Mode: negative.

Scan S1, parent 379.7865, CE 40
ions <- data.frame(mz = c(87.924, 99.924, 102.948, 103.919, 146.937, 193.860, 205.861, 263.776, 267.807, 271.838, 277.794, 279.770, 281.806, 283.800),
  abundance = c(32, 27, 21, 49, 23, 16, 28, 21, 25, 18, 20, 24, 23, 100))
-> Likely inorganic or metal-containing ion. The spectrum may be mixed. RT = 0.2 min

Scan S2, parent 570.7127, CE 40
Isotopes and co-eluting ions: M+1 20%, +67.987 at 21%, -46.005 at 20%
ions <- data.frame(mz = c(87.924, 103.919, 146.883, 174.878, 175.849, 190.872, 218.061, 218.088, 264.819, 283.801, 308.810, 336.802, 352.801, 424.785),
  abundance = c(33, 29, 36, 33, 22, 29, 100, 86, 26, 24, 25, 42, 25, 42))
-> Likely inorganic or metal-containing ion. RT = 0.2 min

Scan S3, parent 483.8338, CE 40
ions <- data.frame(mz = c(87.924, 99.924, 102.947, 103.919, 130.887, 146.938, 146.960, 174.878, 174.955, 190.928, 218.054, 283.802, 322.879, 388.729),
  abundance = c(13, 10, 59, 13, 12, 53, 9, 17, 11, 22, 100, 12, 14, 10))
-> Likely inorganic or metal-containing ion. The spectrum may be mixed. RT = 0.2 min

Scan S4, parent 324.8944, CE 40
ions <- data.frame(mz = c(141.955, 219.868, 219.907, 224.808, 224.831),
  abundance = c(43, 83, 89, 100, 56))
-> Likely inorganic or metal-containing ion. The spectrum may be mixed. RT = 0.3 min

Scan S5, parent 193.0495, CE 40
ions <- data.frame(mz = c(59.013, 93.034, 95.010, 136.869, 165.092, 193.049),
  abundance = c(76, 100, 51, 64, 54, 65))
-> Best ion formula, uncertain: C10H9O4-. The spectrum may be mixed. RT = 0.4 min.
Annotated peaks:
m/z 59.013 C2H3O2-
m/z 93.034 C6H5O-
m/z 193.049 precursor

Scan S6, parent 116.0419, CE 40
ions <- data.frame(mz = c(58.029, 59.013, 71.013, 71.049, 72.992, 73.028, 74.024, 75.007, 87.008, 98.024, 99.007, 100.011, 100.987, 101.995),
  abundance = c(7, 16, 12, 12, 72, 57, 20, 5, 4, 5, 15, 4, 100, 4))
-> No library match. No confident formula. The spectrum may be mixed. RT = 0.4 min

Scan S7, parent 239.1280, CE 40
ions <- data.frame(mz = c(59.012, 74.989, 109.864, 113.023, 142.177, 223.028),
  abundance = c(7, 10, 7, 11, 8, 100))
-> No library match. No confident formula. The spectrum may be mixed. RT = 0.4 min

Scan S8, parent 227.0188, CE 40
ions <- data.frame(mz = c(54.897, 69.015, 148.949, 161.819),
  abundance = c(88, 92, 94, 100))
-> Likely inorganic or metal-containing ion. The spectrum may be mixed. RT = 0.5 min

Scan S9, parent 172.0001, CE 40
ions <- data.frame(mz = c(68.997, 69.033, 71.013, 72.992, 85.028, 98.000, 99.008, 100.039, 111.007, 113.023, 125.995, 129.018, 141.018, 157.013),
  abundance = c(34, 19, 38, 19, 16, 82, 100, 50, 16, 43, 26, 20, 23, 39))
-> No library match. No confident formula. Neutral losses: C2H2O3 to 98.000. The spectrum may be mixed. RT = 0.5 min

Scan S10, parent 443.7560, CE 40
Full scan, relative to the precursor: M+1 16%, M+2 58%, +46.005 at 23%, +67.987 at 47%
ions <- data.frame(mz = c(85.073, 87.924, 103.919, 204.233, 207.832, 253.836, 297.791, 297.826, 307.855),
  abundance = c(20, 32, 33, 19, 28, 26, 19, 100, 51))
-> Likely inorganic or metal-containing ion. RT = 0.7 min

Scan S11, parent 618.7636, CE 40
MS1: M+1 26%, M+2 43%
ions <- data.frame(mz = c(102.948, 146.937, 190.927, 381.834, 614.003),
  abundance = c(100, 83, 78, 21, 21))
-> Likely inorganic or metal-containing ion. RT = 0.7 min

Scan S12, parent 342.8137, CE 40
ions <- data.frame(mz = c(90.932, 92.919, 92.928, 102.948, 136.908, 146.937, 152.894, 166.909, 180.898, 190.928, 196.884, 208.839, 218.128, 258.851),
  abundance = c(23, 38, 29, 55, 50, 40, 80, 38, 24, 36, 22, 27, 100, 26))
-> Likely inorganic or metal-containing ion. The spectrum may be mixed. RT = 0.7 min

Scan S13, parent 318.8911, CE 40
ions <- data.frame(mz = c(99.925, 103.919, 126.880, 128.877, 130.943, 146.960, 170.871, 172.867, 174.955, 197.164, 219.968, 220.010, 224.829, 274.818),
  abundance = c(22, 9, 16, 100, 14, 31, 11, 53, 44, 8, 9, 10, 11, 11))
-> Likely inorganic or metal-containing ion. The spectrum may be mixed. RT = 0.7 min

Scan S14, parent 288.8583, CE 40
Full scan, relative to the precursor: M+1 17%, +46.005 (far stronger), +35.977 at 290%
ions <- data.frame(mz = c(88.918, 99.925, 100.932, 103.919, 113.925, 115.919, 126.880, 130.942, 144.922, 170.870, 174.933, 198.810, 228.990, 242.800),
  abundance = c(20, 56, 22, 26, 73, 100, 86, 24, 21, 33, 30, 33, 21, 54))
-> Likely inorganic or metal-containing ion. RT = 0.7 min

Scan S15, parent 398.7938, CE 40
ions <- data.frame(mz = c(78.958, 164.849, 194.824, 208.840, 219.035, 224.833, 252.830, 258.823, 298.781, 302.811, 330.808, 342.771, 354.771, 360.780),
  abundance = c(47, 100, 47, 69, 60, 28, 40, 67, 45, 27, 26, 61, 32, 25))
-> Likely inorganic or metal-containing ion. The spectrum may be mixed. RT = 0.7 min

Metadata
Sample origin: Edwardsiella tarda
MS platform: Agilent 6470A
Sample metadata: treatment: control (no arginine); material: Bacterial cells; time: 5 h; strain: ATCC 15947; medium: M9 minimal medium; chromatography: Normal phase; Agilent ZORBAX Eclipse Plus C18 (100 x 2.1 mm, 3.5 µm)
Dataset: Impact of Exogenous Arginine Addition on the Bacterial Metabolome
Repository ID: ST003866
